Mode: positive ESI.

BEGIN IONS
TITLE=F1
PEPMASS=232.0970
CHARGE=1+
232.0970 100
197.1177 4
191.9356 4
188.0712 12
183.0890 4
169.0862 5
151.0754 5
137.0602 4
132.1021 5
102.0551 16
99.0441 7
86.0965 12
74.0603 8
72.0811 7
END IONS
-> Tentative composition C13H14NO3+. A better scan would help confirm this. tR 100 s.
Annotated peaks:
74.0603 C3H8NO+
99.0441 C5H7O2+
102.0551 C4H8NO2+
137.0602 C8H9O2+ (loss of C5H5NO)
151.0754 C9H11O2+ (loss of C4H3NO)
188.0712 C11H10NO2+ (loss of C2H4O)
232.0970 precursor

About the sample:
Species: Homo sapiens
Mass spectrometer: Q Exactive
Study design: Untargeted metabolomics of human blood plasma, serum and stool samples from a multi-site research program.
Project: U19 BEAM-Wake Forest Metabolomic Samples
